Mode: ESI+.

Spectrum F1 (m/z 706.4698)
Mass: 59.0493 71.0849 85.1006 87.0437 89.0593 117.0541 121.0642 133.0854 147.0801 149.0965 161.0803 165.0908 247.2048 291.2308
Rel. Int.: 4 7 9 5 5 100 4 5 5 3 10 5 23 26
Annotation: Tentatively CCCCCCCCCc1ccc(OCCOCCOCCOCCOCCOCCOCCOCCOCCOCC(=O)OC)cc1 (C36H64O12, [M+NH4]+). Likely class: Phenol ethers. Observed at 1190 s.
Structure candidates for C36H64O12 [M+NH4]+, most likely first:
  CCCCCCCCCc1ccc(OCCOCCOCCOCCOCCOCCOCCOCCOCCOCC(=O)OC)cc1 0.63
  CCCCCCCCCc1ccc(OCCOCCOCCOCCOCCOCCOCCOCCOCCOCCC(=O)O)cc1 0.06
  other 0.31
Annotated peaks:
  291.2308 = C19H31O2+
  247.2048 = C17H27O+
  165.0908 = C10H13O2+
  161.0803 = C7H13O4+
  147.0801 = C10H11O+
  133.0854 = C6H13O3+
  121.0642 = C8H9O+
  117.0541 = C5H9O3+
  89.0593 = C4H9O2+
  87.0437 = C4H7O2+
  85.1006 = C6H13+
  71.0849 = C5H11+
  59.0493 = C3H7O+

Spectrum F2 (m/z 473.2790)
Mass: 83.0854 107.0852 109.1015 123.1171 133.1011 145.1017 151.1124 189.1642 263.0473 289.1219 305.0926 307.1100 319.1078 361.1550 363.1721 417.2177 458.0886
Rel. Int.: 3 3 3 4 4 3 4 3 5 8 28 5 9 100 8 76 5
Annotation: Likely formula C28H41O4P ([M+H]+, ion C28H42O4P+). Observed at 1280 s.
Structure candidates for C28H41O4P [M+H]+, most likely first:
  CC(C)(C)c1cc2c(c(C(C)(C)C)c1)OP(=O)(O)Oc1c-2cc(C(C)(C)C)cc1C(C)(C)C 0.49
  CCCc1cc2c(c(C(C)(C)C)c1)OP(=O)(O)Oc1c(cc(CCC)cc1C(C)(C)C)CC2 0.03
  other 0.48
Annotated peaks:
  417.2177 = C24H34O4P+ (C4H8 lost)
  361.1550 = C20H26O4P+ (C8H16 lost)
  319.1078 = C17H20O4P+ (C11H22 lost)
  305.0926 = C16H18O4P+ (C12H24 lost)

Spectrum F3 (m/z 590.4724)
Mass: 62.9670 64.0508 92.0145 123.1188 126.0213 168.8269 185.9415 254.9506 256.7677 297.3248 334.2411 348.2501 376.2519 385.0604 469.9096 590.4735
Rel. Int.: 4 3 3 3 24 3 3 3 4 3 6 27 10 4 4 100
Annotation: The ion is C34H65NNaO5+. Another ion of the same compound would help confirm this. Observed at 1457 s.

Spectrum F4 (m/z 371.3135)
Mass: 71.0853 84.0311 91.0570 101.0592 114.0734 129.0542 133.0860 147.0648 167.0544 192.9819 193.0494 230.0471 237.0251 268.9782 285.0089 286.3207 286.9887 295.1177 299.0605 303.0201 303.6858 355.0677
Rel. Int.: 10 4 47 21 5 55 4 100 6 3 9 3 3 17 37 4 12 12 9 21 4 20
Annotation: Tentatively Di(2-ethylhexyl) adipate, CCCCC(CC)COC(=O)CCCCC(=O)OCC(CC)CCCC (C22H42O4, [M+H]+). Observed at 1597 s.
Structure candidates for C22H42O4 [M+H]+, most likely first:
  Di(2-ethylhexyl) adipate, CCCCC(CC)COC(=O)CCCCC(=O)OCC(CC)CCCC 0.61
  Dioctyl adipate, CCCCCCCCOC(=O)CCCCC(=O)OCCCCCCCC 0.07
  other 0.32
Annotated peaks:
  147.0648 = C6H11O4+
  129.0542 = C6H9O3+
  101.0592 = C5H9O2+
  71.0853 = C5H11+

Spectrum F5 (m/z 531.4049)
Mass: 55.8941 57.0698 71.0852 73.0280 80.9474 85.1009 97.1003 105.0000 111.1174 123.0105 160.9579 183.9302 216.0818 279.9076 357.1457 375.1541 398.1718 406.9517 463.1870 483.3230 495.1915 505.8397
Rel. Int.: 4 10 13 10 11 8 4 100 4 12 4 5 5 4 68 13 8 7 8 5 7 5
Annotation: Likely formula C30H58O5S ([M+H]+, ion C30H59O5S+). Likely class: Carboxylic acids and derivatives. Observed at 1477 s.
Structure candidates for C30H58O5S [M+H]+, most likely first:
  Didodecyl 3,3'-sulphinylbispropionate, CCCCCCCCCCCCOC(=O)CC[S+]([O-])CCC(=O)OCCCCCCCCCCCC 0.44
  other 0.56
Annotated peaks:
  123.0105 = C3H7O3S+
  111.1174 = C8H15+
  105.0000 = C3H5O2S+
  97.1003 = C7H13+
  85.1009 = C6H13+
  73.0280 = C3H5O2+
  71.0852 = C5H11+
  57.0698 = C4H9+

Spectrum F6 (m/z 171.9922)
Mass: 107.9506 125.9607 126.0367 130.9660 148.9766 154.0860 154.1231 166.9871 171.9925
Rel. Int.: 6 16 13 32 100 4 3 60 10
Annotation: Likely inorganic or metal-containing ion. Observed at 1582 s.

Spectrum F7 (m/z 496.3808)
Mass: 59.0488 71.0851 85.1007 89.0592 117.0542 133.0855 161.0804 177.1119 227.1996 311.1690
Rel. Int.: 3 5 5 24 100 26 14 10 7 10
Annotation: Likely CCCCCCCCCCCCOCCOCCOCCOCCOCCOCC(=O)OC or a close isomer (C25H50O8, [M+NH4]+). Observed at 1191 s.
Structure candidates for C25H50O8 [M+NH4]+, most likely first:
  CCCCCCCCCCCCOCCOCCOCCOCCOCCOCC(=O)OC 0.72
  other 0.28
Annotated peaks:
  311.1690 = C13H27O8+ (C12H27N lost)
  227.1996 = C14H27O2+
  177.1119 = C8H17O4+
  161.0804 = C7H13O4+
  133.0855 = C6H13O3+
  117.0542 = C5H9O3+
  89.0592 = C4H9O2+
  85.1007 = C6H13+
  71.0851 = C5H11+

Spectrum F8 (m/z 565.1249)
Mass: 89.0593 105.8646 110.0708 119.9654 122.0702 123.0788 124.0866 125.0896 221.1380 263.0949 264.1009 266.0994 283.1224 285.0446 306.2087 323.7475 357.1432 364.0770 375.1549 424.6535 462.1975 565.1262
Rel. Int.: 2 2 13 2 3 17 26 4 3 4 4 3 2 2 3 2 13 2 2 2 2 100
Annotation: Small ions: 124.0866 C6H10N3+, 110.0708 C5H8N3+, 89.0593 C4H9O2+. Often a marker: 110.0708 (histidine immonium); isomers are possible. Observed at 1482 s.

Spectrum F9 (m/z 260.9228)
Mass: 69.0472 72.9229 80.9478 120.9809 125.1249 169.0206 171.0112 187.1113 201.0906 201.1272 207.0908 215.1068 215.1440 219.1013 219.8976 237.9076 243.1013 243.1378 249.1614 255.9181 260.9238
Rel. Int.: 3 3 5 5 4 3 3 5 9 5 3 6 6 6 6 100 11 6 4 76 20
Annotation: Likely inorganic or metal-containing ion. Observed at 1512 s.

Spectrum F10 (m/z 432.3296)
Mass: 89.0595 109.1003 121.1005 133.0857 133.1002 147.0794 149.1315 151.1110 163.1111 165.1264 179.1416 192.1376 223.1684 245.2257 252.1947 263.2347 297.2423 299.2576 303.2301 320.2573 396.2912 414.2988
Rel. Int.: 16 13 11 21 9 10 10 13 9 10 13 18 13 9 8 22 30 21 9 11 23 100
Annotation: Small ions: 163.1111 C11H15O+, 151.1110 C10H15O+, 149.1315 C11H17+, 133.1002 C10H13+, 133.0857 C6H13O3+, 121.1005 C9H13+, 109.1003 C8H13+, 89.0595 C4H9O2+. Often a marker: 133.0857 (polyethylene glycol unit), 89.0595 (polyethylene glycol unit); isomers are possible. Observed at 1242 s.

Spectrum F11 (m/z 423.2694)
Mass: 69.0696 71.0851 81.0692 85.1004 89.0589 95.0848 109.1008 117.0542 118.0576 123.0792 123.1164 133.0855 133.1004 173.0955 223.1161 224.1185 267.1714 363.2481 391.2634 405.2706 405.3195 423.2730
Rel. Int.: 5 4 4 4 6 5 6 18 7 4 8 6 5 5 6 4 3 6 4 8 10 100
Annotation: Small ions: 133.1004 C10H13+, 133.0855 C6H13O3+, 123.1164 C9H15+, 117.0542 C5H9O3+, 109.1008 C8H13+, 95.0848 C7H11+, 89.0589 C4H9O2+, 85.1004 C6H13+, 81.0692 C6H9+, 71.0851 C5H11+, 69.0696 C5H9+. Often a marker: 133.0855 (polyethylene glycol unit), 89.0589 (polyethylene glycol unit); isomers are possible. Observed at 1230 s.

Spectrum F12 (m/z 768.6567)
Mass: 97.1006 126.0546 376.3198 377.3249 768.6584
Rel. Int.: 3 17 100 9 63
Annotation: Tentative composition C48H86N3O4+. Observed at 1396 s.
Annotated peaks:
  768.6584 = C48H86N3O4+ (precursor)
  376.3198 = C24H42NO2+
  126.0546 = C6H8NO2+

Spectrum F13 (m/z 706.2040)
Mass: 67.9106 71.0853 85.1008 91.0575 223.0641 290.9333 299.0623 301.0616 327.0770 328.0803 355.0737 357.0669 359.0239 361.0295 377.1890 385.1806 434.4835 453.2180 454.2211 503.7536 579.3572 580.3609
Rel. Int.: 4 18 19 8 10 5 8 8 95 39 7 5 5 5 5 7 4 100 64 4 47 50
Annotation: Small ions: 85.1008 C6H13+, 71.0853 C5H11+. Observed at 1366 s.

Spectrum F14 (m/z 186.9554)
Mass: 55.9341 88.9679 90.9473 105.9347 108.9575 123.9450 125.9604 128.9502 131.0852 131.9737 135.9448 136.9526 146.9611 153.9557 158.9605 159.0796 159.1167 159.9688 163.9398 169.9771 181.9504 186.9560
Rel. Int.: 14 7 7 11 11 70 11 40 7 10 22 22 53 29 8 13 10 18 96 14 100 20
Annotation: Likely inorganic or metal-containing ion. Observed at 1532 s.

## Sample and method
Source given for the study: environmental samples
Mass spectrometer: LTQ Orbitrap Elite
Material: bulk seawater dissolved organic matter
Extract: solid phase extraction, PPL 200 mg
Data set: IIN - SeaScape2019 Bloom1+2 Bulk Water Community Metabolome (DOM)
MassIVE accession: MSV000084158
